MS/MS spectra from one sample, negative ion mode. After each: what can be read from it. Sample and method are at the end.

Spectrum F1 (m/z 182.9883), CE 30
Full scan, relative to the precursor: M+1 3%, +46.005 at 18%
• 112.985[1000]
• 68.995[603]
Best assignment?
Best ion formula, uncertain: C3HF6O2-. Observed at 888 s.

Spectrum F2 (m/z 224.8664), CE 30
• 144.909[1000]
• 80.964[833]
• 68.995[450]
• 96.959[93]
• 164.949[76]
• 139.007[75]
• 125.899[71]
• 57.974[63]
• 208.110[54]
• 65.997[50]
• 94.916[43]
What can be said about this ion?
Likely inorganic or metal-containing ion. Confidence 0.80. Observed at 887 s.

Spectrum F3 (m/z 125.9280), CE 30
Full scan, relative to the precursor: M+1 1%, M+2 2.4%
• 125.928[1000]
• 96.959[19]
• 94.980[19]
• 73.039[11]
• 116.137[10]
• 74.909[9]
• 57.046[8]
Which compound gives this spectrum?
Likely inorganic or metal-containing ion. This scan alone may not settle the call. Confidence 0.78. Observed at 888 s.

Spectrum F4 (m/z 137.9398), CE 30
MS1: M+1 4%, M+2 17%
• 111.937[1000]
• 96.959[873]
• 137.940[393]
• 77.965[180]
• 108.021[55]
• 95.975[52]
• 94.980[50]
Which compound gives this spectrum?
Likely inorganic or metal-containing ion. Confidence 0.80. Observed at 882 s.

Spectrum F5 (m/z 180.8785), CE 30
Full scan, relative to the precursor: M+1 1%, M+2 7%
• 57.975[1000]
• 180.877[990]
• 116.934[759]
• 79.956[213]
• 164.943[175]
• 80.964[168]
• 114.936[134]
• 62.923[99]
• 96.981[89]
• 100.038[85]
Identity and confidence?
Likely inorganic or metal-containing ion. Confidence 0.80. Observed at 881 s.

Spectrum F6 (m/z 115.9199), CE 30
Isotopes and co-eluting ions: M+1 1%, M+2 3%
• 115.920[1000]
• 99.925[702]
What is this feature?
Likely inorganic or metal-containing ion. Confidence 0.80. Observed at 883 s.

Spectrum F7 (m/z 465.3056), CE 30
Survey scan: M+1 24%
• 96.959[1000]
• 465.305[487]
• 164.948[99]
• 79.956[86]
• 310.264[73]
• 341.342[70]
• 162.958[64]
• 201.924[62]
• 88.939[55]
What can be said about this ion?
Best ion formula, uncertain: C27H45O4S-. Observed at 888 s.

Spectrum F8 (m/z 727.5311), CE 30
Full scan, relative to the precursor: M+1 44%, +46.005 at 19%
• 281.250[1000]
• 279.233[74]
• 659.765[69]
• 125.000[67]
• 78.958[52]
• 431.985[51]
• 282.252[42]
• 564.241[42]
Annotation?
Probably PA 38:2, C41H77O8P, as [M-H]-. This scan alone may not settle the call. Confidence 0.84. Observed at 885 s.
Annotated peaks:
  279.233 C18H31O2-
  281.250 C18H33O2-

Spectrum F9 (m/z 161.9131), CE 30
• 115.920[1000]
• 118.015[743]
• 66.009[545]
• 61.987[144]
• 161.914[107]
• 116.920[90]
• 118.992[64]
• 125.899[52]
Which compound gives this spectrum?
Likely inorganic or metal-containing ion. Confidence 0.80. The spectrum may be mixed. Observed at 878 s.

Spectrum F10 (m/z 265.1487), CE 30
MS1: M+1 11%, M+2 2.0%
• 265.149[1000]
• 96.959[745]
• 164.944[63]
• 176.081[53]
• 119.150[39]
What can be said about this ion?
Composition C12H25O4S-; not identified further. This scan alone may not settle the call. Observed at 885 s.

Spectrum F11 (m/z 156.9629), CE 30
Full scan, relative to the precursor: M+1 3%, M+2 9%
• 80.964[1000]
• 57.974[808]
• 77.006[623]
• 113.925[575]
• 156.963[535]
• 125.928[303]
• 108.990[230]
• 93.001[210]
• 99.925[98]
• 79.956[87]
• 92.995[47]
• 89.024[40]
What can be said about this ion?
Likely inorganic or metal-containing ion. Confidence 0.80. Observed at 879 s.

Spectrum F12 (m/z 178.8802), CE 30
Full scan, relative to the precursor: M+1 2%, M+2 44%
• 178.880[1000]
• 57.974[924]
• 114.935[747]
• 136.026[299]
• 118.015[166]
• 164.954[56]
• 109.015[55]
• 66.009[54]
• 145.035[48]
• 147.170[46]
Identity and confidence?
Likely inorganic or metal-containing ion. Confidence 0.80. Observed at 883 s.

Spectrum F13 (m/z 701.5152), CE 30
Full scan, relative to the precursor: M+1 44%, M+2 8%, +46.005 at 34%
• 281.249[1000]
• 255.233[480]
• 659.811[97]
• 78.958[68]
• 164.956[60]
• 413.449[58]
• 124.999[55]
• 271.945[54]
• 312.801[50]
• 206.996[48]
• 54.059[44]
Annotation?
Tentatively CCCCCCCCC=CCCCCCCCC(=O)OCC(COP(=O)(O)OCC)OC(=O)CCCCCCCCCCCCCCC or a related isomer (C39H75O8P, [M-H]-). This scan alone may not settle the call. Confidence 0.52. Observed at 885 s.
Annotated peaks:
  255.233 C16H31O2-
  281.249 C18H33O2-
Structure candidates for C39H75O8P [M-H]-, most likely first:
  CCCCCCCCC=CCCCCCCCC(=O)OCC(COP(=O)(O)OCC)OC(=O)CCCCCCCCCCCCCCC (0.28)
  1-palmitoyl-2-oleoyl-glycero-3-phosphoethanol, CCCCCCCCC=CCCCCCCCC(=O)OC(COC(=O)CCCCCCCCCCCCCCC)COP(=O)(O)OCC (0.25)
  CCCCCC=CCCCCCCCCCCC(=O)OC(COC(=O)CCCCCCCCCCCCCCC)COP(=O)(O)OCC (0.23)
  CCCCCCCCC=CCCCCCCCC(=O)OCC(COC(=O)CCCCCCCCCCCCCCC)OP(=O)(O)OCC (0.03)
  not listed (0.21)

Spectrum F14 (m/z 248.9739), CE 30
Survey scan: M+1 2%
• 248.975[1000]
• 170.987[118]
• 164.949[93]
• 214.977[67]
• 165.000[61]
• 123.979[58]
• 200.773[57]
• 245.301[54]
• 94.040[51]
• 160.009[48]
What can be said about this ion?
Likely inorganic or metal-containing ion. Confidence 0.65. Observed at 879 s.

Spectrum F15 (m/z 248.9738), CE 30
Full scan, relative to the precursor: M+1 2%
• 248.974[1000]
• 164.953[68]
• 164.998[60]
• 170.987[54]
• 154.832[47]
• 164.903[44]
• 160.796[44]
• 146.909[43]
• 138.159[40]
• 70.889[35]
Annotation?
Likely inorganic or metal-containing ion. Confidence 0.65. Observed at 886 s.

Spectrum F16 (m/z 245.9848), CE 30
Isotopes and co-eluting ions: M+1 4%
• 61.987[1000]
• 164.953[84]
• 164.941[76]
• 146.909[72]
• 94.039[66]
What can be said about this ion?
Likely inorganic or metal-containing ion. Confidence 0.65. Observed at 884 s.

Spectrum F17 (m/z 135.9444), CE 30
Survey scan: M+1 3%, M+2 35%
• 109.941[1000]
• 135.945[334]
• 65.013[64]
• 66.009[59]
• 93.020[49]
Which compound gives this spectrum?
Likely inorganic or metal-containing ion. This scan alone may not settle the call. Confidence 0.70. Observed at 887 s.

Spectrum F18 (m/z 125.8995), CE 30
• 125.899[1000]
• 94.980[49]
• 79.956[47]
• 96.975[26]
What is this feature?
Likely inorganic or metal-containing ion. This scan alone may not settle the call. Confidence 0.78. The spectrum may be mixed. Observed at 881 s.

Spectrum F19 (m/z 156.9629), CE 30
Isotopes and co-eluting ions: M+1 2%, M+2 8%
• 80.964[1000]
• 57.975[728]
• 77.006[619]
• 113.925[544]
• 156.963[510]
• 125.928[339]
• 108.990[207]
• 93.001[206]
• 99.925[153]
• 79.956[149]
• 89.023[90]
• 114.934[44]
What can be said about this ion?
Likely inorganic or metal-containing ion. Confidence 0.80. Observed at 887 s.

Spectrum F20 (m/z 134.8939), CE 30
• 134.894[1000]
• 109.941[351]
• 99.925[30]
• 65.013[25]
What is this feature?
Likely inorganic or metal-containing ion. Confidence 0.80. Observed at 884 s.

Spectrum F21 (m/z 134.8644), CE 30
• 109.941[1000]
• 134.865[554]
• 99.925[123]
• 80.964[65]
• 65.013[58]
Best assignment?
Likely inorganic or metal-containing ion. Confidence 0.80. The spectrum may be mixed. Observed at 885 s.

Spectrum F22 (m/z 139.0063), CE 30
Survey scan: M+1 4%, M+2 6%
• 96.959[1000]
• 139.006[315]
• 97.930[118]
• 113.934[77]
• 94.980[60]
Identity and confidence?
C3H7O4S-; most likely C3H8O4S as [M-H]-. No structure assigned. Observed at 886 s.

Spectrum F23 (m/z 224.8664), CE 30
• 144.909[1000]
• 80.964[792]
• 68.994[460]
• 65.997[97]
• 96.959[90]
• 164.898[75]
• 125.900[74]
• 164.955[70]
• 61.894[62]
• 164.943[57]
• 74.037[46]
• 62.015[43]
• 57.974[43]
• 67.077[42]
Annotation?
Likely inorganic or metal-containing ion. Confidence 0.80. Observed at 879 s.

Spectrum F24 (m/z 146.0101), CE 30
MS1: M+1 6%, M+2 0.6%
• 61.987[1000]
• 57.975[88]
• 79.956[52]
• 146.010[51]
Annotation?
Likely inorganic or metal-containing ion. This scan alone may not settle the call. Confidence 0.78. Observed at 888 s.

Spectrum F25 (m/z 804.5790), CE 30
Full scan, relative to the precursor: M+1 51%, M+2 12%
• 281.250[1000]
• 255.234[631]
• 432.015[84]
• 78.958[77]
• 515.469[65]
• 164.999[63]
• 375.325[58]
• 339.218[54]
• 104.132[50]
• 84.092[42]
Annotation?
Probably PC 34:1, C42H82NO8P, as [M+HCOO]-. Confidence 0.87. Observed at 886 s.
Annotated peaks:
  255.234 C16H31O2-
  281.250 C18H33O2-
  339.218 C19H31O5-
  515.469 C31H63O5-

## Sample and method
Source: Homo sapiens
MS platform: Thermo Q Exactive Orbitrap
Time: 24 h
Method: negative mode, reversed phase
Material: cultured cells
Strain: T24 bladder cancer cell line
This injection: sample source: T24 cells; treatment: Hypoxia plus glucose restriction
Project: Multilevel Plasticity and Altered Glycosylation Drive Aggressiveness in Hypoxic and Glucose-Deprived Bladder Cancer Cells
